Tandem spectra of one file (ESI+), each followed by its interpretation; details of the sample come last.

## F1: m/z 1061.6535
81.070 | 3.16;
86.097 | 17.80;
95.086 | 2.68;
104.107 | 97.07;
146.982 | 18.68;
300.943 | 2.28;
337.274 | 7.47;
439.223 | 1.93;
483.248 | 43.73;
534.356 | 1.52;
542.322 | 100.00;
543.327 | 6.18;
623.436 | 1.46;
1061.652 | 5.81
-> Composition C52H100N2NaO14P2+; not identified further. Class: Glycerophospholipids. Confidence 0.91. Elutes at 9.2 min. Collision energy 40.
Fragment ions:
1061.652 = C52H100N2NaO14P2+ precursor
146.982 = C2H5NaO4P+
104.107 = C5H14NO+
86.097 = C5H12N+

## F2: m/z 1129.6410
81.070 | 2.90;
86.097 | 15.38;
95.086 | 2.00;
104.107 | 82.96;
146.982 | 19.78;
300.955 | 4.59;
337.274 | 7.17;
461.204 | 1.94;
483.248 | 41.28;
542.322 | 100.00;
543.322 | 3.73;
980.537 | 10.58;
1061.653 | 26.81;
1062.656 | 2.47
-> By mass alone: 104.107 C5H14NO+, 86.097 C5H12N+. Elutes at 9.2 min. Collision energy 40.

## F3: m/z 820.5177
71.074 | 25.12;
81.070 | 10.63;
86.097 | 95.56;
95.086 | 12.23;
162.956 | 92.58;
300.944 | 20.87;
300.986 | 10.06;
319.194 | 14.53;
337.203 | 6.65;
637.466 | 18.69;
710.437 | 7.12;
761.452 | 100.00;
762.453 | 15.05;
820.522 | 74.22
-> By mass alone: 95.086 C7H11+, 86.097 C5H12N+, 81.070 C6H9+. Elutes at 9.2 min. Collision energy 40.

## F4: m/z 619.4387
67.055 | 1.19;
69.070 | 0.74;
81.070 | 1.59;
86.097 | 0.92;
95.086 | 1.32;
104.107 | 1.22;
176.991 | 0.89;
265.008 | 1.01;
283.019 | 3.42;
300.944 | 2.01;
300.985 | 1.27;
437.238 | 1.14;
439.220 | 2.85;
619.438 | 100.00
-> By mass alone: 104.107 C5H14NO+, 95.086 C7H11+, 86.097 C5H12N+, 81.070 C6H9+, 69.070 C5H9+, 67.055 C5H7+. Elutes at 9.2 min. Collision energy 40.

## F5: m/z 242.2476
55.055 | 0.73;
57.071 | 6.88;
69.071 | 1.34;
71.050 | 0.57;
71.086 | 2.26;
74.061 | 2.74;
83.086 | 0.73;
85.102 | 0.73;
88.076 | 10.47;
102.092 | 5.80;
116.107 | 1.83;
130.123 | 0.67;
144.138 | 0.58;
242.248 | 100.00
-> [M+H]+ of C15H31NO; a weak lead is Pentadecanamide, CCCCCCCCCCCCCCC(N)=O or something close to it. Class: Fatty Acyls. Confidence 0.53. Elutes at 9.2 min. Collision energy 40.
Chance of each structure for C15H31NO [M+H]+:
Pentadecanamide, CCCCCCCCCCCCCCC(N)=O, p=0.29
other, p=0.71
Fragment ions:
242.248 = C15H32NO+ precursor
144.138 = C8H18NO+
130.123 = C7H16NO+
116.107 = C6H14NO+
102.092 = C5H12NO+
88.076 = C4H10NO+
85.102 = C6H13+
83.086 = C6H11+
74.061 = C3H8NO+
71.086 = C5H11+
71.050 = C4H7O+
69.071 = C5H9+
57.071 = C4H9+
55.055 = C4H7+

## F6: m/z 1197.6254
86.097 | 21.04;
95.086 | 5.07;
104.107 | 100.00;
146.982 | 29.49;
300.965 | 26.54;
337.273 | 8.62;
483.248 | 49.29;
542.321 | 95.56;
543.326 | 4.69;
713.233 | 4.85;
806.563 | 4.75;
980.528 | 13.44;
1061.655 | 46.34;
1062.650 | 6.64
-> By mass alone: 104.107 C5H14NO+, 95.086 C7H11+, 86.097 C5H12N+. Elutes at 9.2 min. Collision energy 40.

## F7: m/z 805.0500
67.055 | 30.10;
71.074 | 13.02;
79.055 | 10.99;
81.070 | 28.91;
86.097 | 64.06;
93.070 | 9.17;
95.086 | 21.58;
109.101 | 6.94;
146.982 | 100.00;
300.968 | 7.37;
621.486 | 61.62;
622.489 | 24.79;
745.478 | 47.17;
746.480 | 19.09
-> By mass alone: 109.101 C8H13+, 95.086 C7H11+, 93.070 C7H9+, 86.097 C5H12N+, 81.070 C6H9+, 79.055 C6H7+, 67.055 C5H7+. The spectrum may be mixed. Elutes at 9.2 min. Collision energy 40.

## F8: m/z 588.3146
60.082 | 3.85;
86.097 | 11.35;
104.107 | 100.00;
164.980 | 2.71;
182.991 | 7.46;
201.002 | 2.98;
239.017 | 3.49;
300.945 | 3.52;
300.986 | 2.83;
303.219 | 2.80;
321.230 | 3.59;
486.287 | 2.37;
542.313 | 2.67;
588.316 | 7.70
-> By mass alone: 104.107 C5H14NO+, 86.097 C5H12N+. Elutes at 9.2 min. Collision energy 40.

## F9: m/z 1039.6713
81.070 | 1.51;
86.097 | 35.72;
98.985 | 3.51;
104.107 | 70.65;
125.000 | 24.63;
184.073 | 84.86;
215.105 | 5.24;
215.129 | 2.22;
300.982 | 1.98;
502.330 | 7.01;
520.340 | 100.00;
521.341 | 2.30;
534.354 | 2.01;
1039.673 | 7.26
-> Tentative composition C52H101N2O14P2+. Class: Glycerophospholipids. Confidence 0.84. Elutes at 9.2 min. Collision energy 40.
Fragment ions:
1039.673 = C52H101N2O14P2+ precursor
502.330 = C26H49NO6P+
215.105 = C7H20O5P+
184.073 = C5H15NO4P+
125.000 = C2H6O4P+
104.107 = C5H14NO+
86.097 = C5H12N+

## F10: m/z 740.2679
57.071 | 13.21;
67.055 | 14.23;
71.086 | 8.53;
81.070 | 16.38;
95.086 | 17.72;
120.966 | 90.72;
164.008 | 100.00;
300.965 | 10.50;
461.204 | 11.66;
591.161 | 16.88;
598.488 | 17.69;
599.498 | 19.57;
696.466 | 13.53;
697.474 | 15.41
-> By mass alone: 95.086 C7H11+, 81.070 C6H9+, 71.086 C5H11+, 67.055 C5H7+, 57.071 C4H9+. Elutes at 9.2 min. Collision energy 40.

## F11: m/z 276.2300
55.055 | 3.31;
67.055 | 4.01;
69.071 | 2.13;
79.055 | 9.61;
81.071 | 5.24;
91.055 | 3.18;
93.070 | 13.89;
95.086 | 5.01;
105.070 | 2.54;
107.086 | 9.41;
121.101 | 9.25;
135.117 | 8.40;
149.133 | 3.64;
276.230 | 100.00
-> A weak lead: FA 16:1 amide, C16H31NO, [M+Na]+. This ion alone may not settle the call. Confidence 0.70. Elutes at 9.2 min. Collision energy 40.
Fragment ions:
276.230 = C16H31NNaO+ precursor
149.133 = C11H17+
135.117 = C10H15+
121.101 = C9H13+
107.086 = C8H11+
105.070 = C8H9+
95.086 = C7H11+
93.070 = C7H9+
91.055 = C7H7+
81.071 = C6H9+
79.055 = C6H7+
69.071 = C5H9+
67.055 = C5H7+
55.055 = C4H7+

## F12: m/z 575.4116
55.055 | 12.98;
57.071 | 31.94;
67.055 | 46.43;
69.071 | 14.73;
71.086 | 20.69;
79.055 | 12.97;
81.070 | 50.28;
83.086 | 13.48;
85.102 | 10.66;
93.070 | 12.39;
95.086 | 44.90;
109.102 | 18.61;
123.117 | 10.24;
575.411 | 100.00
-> By mass alone: 123.117 C9H15+, 109.102 C8H13+, 95.086 C7H11+, 93.070 C7H9+, 85.102 C6H13+, 83.086 C6H11+, 81.070 C6H9+, 79.055 C6H7+, 71.086 C5H11+, 69.071 C5H9+, 67.055 C5H7+, 57.071 C4H9+, 55.055 C4H7+. Ranked ion formulas (unconfirmed): C38H55O4+, score 0.19. The spectrum may be mixed. Elutes at 9.2 min. Collision energy 40.

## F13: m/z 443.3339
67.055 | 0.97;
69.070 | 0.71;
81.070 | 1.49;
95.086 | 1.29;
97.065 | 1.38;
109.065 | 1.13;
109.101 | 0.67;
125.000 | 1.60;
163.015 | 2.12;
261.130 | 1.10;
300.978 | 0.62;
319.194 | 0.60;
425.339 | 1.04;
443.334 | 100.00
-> By mass alone: 109.101 C8H13+, 109.065 C7H9O+, 97.065 C6H9O+, 95.086 C7H11+, 81.070 C6H9+, 69.070 C5H9+, 67.055 C5H7+. Ranked ion formulas (unconfirmed): C23H48NaO6+, score 0.11. Elutes at 9.2 min. Collision energy 40.

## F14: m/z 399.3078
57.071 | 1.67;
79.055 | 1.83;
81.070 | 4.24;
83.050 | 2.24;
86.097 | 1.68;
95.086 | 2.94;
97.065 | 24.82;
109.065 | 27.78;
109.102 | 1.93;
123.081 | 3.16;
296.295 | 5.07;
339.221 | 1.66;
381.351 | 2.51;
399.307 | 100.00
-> By mass alone: 109.102 C8H13+, 109.065 C7H9O+, 97.065 C6H9O+, 95.086 C7H11+, 86.097 C5H12N+, 83.050 C5H7O+, 81.070 C6H9+, 79.055 C6H7+, 57.071 C4H9+. Elutes at 9.2 min. Collision energy 40.

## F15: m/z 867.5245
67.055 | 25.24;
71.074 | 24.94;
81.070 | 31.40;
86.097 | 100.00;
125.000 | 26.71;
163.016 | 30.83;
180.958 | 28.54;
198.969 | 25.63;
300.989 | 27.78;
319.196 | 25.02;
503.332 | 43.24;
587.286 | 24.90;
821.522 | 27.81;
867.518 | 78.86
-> Precursor loses CH2O2 to 821.522. By mass alone: 86.097 C5H12N+, 81.070 C6H9+, 67.055 C5H7+. Elutes at 9.2 min. Collision energy 40.

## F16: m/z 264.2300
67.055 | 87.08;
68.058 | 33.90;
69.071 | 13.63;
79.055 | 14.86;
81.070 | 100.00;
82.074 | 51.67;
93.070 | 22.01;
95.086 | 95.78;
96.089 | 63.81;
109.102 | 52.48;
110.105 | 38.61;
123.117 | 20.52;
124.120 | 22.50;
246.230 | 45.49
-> [M+Na]+ of C15H31NO; a weak lead is Pentadecanamide, CCCCCCCCCCCCCCC(N)=O or something close to it. Class: Fatty Acyls. This ion alone may not settle the call. Confidence 0.52. The spectrum may be mixed. Elutes at 9.2 min. Collision energy 40.
Fragment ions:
123.117 = C9H15+
109.102 = C8H13+
95.086 = C7H11+
93.070 = C7H9+
81.070 = C6H9+
79.055 = C6H7+
69.071 = C5H9+
67.055 = C5H7+

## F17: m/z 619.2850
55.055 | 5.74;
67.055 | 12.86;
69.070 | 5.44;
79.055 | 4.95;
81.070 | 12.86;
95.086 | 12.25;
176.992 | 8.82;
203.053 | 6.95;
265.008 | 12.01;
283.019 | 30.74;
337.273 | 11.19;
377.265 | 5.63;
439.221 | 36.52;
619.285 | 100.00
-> A weak lead: LPI 18:2, C27H49O12P, [M+Na]+. Confidence 0.58. Elutes at 9.2 min. Collision energy 40.
Fragment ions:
619.285 = C27H49NaO12P+ precursor
439.221 = C21H37NaO6P+
283.019 = C6H13NaO9P+
265.008 = C6H11NaO8P+
203.053 = C6H12NaO6+
176.992 = C3H7NaO5P+
95.086 = C7H11+
81.070 = C6H9+
79.055 = C6H7+
69.070 = C5H9+
67.055 = C5H7+
55.055 = C4H7+

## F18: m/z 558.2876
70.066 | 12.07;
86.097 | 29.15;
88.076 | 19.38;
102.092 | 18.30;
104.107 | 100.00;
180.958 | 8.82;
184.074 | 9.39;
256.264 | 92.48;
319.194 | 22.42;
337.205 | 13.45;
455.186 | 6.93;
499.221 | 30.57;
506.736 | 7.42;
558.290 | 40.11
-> Tentative composition C23H40N7O9+. This spectrum alone may not be enough to confirm it. Confidence 0.68. Elutes at 9.2 min. Collision energy 40.
Fragment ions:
558.290 = C23H40N7O9+ precursor
256.264 = C16H34NO+
104.107 = C5H14NO+
102.092 = C5H12NO+
88.076 = C4H10NO+
86.097 = C5H12N+
70.066 = C4H8N+

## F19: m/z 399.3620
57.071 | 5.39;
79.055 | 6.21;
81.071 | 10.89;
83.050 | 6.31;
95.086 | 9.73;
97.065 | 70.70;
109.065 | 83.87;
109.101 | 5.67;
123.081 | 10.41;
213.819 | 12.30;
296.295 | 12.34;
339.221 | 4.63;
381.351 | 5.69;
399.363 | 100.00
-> Tentatively campest-4-en-3-one, CC(C)C(C)CCC(C)C1CCC2C3CCC4=CC(=O)CCC4(C)C3CCC12C (C28H46O, [M+H]+). Class: Steroids and steroid derivatives. Confidence 0.67. The spectrum may be mixed. Elutes at 9.3 min. Collision energy 40.
Chance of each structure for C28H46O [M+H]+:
campest-4-en-3-one, CC(C)C(C)CCC(C)C1CCC2C3CCC4=CC(=O)CCC4(C)C3CCC12C, p=0.67
CCC(C)CCCC(C)C1CCC2C3CCC4=CC(=O)CCC4(C)C3CCC12C, p=0.03
other, p=0.30
Fragment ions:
399.363 = C28H47O+ precursor
381.351 = C28H45+
123.081 = C8H11O+
109.101 = C8H13+
109.065 = C7H9O+
97.065 = C6H9O+
95.086 = C7H11+
83.050 = C5H7O+
81.071 = C6H9+
79.055 = C6H7+
57.071 = C4H9+

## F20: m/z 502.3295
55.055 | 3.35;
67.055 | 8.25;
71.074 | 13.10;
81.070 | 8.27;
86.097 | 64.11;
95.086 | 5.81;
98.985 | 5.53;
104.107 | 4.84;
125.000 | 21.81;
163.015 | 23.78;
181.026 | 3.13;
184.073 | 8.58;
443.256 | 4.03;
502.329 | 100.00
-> Ion C26H49NO6P+, likely [M+H]+ of C26H48NO6P; structure open. Class: Glycerophospholipids. Confidence 0.72. Elutes at 9.3 min. Collision energy 40.
Fragment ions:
502.329 = C26H49NO6P+ precursor
443.256 = C23H40O6P+
184.073 = C5H15NO4P+
181.026 = C5H10O5P+
163.015 = C5H8O4P+
125.000 = C2H6O4P+
104.107 = C5H14NO+
98.985 = H4O4P+
95.086 = C7H11+
86.097 = C5H12N+
81.070 = C6H9+
67.055 = C5H7+
55.055 = C4H7+

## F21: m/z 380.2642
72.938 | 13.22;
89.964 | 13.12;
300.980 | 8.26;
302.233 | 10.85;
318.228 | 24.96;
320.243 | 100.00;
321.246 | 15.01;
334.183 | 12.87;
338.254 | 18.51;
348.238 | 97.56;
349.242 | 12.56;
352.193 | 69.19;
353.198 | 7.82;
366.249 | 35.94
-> Precursor loses CH4O to 348.238, C2H2O to 338.254, C2H4O2 to 320.243. Elutes at 9.3 min. Collision energy 40.

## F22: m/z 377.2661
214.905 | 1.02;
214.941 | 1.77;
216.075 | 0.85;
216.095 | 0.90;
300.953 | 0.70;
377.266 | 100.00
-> Composition C21H38NaO4+; not identified further. This ion alone may not settle the call. Elutes at 9.3 min. Collision energy 40.

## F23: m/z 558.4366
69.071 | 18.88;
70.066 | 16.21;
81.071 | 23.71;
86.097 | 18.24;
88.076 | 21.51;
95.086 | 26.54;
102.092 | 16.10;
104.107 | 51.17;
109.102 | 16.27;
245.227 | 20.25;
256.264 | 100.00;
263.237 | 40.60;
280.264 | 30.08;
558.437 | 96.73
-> Tentative composition C31H60NO7+. This spectrum alone may not be enough to confirm it. Confidence 0.69. The spectrum may be mixed. Elutes at 9.3 min. Collision energy 40.
Fragment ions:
558.437 = C31H60NO7+ precursor
280.264 = C18H34NO+
263.237 = C18H31O+
256.264 = C16H34NO+
245.227 = C18H29+
109.102 = C8H13+
95.086 = C7H11+
81.071 = C6H9+
69.071 = C5H9+

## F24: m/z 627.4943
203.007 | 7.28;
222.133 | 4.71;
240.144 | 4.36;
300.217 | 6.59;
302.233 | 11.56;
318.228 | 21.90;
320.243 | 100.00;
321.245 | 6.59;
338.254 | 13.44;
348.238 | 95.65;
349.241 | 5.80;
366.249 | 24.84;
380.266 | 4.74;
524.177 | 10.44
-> Ranked ion formulas (unconfirmed): C35H67N2O7+, score 0.69. If C35H67N2O7+: fragment formulas: 380.266 C18H38NO7+, 366.249 C17H36NO7+, 348.238 C17H34NO6+, 338.254 C16H36NO6+, 320.243 C16H34NO5+, 318.228 C16H32NO5+, 302.233 C16H32NO4+, 300.217 C16H30NO4+, 240.144 C9H22NO6+, 222.133 C9H20NO5+. Elutes at 9.3 min. Collision energy 40.

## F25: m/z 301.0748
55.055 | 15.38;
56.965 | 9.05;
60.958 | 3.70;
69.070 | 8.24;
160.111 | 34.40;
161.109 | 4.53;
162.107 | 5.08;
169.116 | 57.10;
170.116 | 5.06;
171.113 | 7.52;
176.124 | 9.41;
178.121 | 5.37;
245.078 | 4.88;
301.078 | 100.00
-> By mass alone: 69.070 C5H9+, 55.055 C4H7+. The spectrum may be mixed. Elutes at 9.3 min. Collision energy 40.

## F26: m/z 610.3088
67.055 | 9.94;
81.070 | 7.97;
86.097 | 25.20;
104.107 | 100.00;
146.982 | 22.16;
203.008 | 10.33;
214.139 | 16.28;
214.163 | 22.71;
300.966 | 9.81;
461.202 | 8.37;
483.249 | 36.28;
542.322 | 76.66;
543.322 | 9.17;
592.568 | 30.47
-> By mass alone: 104.107 C5H14NO+, 86.097 C5H12N+, 81.070 C6H9+, 67.055 C5H7+. Elutes at 9.3 min. Collision energy 40.

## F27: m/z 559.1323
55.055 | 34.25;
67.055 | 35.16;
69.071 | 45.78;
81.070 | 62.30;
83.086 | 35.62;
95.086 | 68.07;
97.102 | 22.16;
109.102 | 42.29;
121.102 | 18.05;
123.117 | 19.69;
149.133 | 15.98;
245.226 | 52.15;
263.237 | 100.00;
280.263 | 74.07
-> By mass alone: 149.133 C11H17+, 123.117 C9H15+, 121.102 C9H13+, 109.102 C8H13+, 97.102 C7H13+, 95.086 C7H11+, 83.086 C6H11+, 81.070 C6H9+, 69.071 C5H9+, 67.055 C5H7+, 55.055 C4H7+. The spectrum may be mixed. Elutes at 9.3 min. Collision energy 40.

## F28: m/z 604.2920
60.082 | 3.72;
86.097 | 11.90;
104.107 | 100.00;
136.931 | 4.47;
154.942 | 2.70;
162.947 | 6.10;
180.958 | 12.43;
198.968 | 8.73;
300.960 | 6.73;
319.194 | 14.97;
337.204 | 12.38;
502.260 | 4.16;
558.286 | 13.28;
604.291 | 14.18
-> Precursor loses CH2O2 to 558.286. By mass alone: 104.107 C5H14NO+, 86.097 C5H12N+. Elutes at 9.3 min. Collision energy 40.

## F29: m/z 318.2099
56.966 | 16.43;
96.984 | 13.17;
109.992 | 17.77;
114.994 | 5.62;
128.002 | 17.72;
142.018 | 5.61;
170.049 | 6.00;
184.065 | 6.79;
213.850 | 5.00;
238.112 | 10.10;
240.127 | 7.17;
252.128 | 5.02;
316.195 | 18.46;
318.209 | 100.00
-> Reads as calcium adduct ion (CaC18H32NO+). Confidence 0.88. The spectrum may be mixed. Elutes at 9.3 min. Collision energy 40.

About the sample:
Sample origin: Triticum aestivum
Acquired on: Thermo Q Exactive HF-X Orbitrap
Extract: 80% methanol
Strain: Zhengmai 7698
Method: positive polarity, C18
Material: grain
Run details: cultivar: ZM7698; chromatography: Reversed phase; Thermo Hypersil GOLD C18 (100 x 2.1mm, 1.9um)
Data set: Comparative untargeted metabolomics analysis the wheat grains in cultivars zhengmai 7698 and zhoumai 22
